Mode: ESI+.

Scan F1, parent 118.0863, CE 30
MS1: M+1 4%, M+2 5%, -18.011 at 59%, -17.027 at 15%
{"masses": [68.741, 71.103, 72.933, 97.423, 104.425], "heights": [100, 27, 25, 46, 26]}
Ion formula C5H12NO2+; adduct and structure open. A better scan would help confirm this. Much of the strong signal is not assigned to this ion. RT 298 s.

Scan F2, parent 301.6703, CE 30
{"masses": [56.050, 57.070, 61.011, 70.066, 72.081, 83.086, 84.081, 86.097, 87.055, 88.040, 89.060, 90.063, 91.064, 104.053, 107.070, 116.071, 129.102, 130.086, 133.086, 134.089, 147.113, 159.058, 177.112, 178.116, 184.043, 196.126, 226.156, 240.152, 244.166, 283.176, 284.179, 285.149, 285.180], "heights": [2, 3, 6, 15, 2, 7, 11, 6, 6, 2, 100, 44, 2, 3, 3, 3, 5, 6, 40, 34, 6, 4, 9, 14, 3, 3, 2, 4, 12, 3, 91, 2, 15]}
Small ions: 89.060 C4H9O2+, 87.055 C3H7N2O+, 86.097 C5H12N+, 84.081 C5H10N+, 83.086 C6H11+, 70.066 C4H8N+. Often a marker: 89.060 (polyethylene glycol unit); isomers are possible. The spectrum may be mixed. RT 298 s.

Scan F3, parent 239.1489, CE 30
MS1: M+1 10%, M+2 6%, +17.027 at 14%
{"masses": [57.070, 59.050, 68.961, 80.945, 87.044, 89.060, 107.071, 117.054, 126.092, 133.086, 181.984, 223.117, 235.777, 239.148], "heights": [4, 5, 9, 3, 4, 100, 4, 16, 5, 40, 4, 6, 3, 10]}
[M+H]+ of C10H22O6, probably pentaethylene glycol, OCCOCCOCCOCCOCCO. Class: Organooxygen compounds. (p = 0.75). RT 299 s.
Peaks: 59.050 C3H7O+ (C7H16O5 lost) | 87.044 C4H7O2+ (C6H16O4 lost) | 89.060 C4H9O2+ (*CCOCCO) | 107.071 C4H11O3+ (*OCCOCCO) | 117.054 C5H9O3+ (C5H14O3 lost) | 223.117 C9H19O6+ (CH4 lost) | 239.148 C10H23O6+ precursor
Possible structures for C10H22O6 [M+H]+ (probability): pentaethylene glycol, OCCOCCOCCOCCOCCO 0.75 | something else 0.25

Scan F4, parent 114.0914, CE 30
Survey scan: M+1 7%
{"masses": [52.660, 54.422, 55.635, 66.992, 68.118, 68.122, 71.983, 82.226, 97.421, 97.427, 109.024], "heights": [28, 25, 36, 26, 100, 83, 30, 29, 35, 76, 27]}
Best ion formula, uncertain: C6H12NO+. Much of the strong signal is not assigned to this ion. RT 300 s.

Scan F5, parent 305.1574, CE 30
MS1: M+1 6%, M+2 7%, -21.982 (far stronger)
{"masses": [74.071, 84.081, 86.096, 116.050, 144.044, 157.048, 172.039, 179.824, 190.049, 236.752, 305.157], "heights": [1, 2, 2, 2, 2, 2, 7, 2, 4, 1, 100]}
Tentatively fenoterol, CC(Cc1ccc(O)cc1)NCC(O)c1cc(O)cc(O)c1 (C17H21NO4, [M+H]+). What was isolated is the M+1 isotope of that ion. (p = 0.52). RT 300 s.

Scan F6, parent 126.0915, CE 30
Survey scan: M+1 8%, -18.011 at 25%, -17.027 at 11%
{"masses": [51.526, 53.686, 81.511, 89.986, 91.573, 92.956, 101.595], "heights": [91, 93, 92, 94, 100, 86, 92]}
Best ion formula, uncertain: C7H12NO+. A better scan would help confirm this. Much of the strong signal is not assigned to this ion. RT 301 s.

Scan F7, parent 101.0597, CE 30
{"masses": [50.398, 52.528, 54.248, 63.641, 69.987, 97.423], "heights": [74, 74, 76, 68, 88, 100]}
Ion formula C5H9O2+; adduct and structure open. Possibly formed in the source. Much of the strong signal is not assigned to this ion. The spectrum may be mixed. RT 302 s.

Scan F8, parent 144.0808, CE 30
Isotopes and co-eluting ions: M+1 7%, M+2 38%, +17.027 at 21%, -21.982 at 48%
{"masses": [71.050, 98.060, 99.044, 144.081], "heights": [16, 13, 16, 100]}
Best ion formula, uncertain: C10H10N+. A better scan would help confirm this. RT 302 s.

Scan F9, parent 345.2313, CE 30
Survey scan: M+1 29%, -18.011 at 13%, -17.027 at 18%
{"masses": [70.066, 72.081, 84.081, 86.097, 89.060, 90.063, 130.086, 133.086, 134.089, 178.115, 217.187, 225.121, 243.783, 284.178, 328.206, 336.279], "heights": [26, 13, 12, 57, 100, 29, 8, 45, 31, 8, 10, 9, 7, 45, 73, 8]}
Ion formula C14H34NO8+; adduct and structure open. What was isolated is the M+1 isotope of that ion. (p = 0.98). RT 303 s.

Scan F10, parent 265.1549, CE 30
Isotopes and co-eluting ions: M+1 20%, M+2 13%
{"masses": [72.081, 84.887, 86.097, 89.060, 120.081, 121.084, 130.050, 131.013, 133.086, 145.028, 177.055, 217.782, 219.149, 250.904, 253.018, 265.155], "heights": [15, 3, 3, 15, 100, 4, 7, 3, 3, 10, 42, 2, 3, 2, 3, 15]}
Likely Phenylalanylvaline, CC(C)C(NC(=O)C(N)Cc1ccccc1)C(=O)O or a close isomer (C14H20N2O3, [M+H]+). (p = 0.80). RT 303 s.
Peaks: 72.081 C4H10N+ (C10H11NO3 lost) | 120.081 C8H10N+ (C6H11NO3 lost) | 130.050 C5H8NO3+ (C9H13N lost) | 145.028 C9H5O2+ (C5H16N2O lost) | 177.055 C10H9O3+ (C4H12N2 lost) | 265.155 C14H21N2O3+ precursor
Possible structures for C14H20N2O3 [M+H]+ (probability): Phenylalanylvaline, CC(C)C(NC(=O)C(N)Cc1ccccc1)C(=O)O 0.49 | something else 0.51

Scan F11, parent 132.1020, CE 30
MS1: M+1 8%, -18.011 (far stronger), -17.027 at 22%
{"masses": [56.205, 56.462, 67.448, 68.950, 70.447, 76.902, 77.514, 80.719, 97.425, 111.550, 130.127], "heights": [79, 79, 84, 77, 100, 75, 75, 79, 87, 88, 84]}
Ion formula C6H14NO2+; adduct and structure open. Much of the strong signal is not assigned to this ion. RT 303 s.

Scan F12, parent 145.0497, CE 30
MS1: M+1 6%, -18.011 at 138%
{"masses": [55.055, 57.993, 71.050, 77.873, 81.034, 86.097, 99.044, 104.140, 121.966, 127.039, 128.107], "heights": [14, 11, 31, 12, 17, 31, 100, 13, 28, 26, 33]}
Mass differences fit H2O to 127.039, CH2O2 to 99.044, CH2O2 + H2O to 81.034, C2H2O3 to 71.050. Small ions: 127.039 C6H7O3+, 99.044 C5H7O2+, 81.034 C5H5O+, 71.050 C4H7O+, 55.055 C4H7+. RT 303 s.

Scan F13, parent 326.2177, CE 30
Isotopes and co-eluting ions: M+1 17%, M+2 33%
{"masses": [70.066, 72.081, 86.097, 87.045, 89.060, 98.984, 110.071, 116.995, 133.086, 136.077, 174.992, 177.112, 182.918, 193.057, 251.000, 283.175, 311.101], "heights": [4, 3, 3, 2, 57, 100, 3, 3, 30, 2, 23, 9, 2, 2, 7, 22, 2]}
Best ion formula, uncertain: C14H32NO7+. Much of the strong signal is not assigned to this ion. RT 303 s.

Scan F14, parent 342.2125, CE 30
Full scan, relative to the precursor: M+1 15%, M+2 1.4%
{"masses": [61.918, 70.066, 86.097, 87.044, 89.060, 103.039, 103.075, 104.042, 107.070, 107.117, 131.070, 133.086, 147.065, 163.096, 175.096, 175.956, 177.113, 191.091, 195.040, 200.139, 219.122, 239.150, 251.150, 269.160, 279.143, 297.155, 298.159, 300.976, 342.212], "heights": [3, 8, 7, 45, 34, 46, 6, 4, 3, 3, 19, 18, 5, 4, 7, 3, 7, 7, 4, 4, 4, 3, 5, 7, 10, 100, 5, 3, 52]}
[M+NH4]+ of C14H28O8; a weak lead is CCOC(=O)COCCOCCOCCOCCOCCO or something close to it. (p = 0.51). RT 304 s.
Peaks: 87.044 C4H7O2+ | 89.060 C4H9O2+ | 103.039 C4H7O3+ | 103.075 C5H11O2+ | 131.070 C6H11O3+ | 147.065 C6H11O4+ (C8H21NO4 lost) | 175.096 C8H15O4+ (C6H17NO4 lost) | 177.113 C8H17O4+ (C6H15NO4 lost) | 251.150 C11H23O6+ (C3H9NO2 lost) | 269.160 C11H25O7+ (C3H7NO lost) | 279.143 C12H23O7+ (C2H9NO lost) | 297.155 C12H25O8+ (C2H7N lost) | 342.212 C14H32NO8+ precursor
Possible structures for C14H28O8 [M+NH4]+ (probability): CCOC(=O)COCCOCCOCCOCCOCCO 0.42 | something else 0.58

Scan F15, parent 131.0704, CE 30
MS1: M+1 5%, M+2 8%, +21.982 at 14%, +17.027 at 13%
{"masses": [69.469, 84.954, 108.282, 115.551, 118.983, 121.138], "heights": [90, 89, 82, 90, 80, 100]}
Best ion formula, uncertain: C6H11O3+. Much of the strong signal is not assigned to this ion. RT 304 s.

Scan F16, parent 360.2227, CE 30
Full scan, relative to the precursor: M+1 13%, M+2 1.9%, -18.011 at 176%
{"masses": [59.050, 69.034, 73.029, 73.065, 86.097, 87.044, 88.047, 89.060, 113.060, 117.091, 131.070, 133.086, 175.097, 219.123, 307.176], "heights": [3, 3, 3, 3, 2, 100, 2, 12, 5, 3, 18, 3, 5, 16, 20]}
Best ion formula, uncertain: C14H34NO9+. (p = 0.58). RT 306 s.
Peaks: 87.044 C4H7O2+ | 89.060 C4H9O2+ | 113.060 C6H9O2+ | 131.070 C6H11O3+ | 175.097 C8H15O4+ (C6H19NO5 lost) | 307.176 C14H27O7+ (2 H2O + NH3 lost)

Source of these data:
Instrument: Thermo Scientific Q Exactive Plus
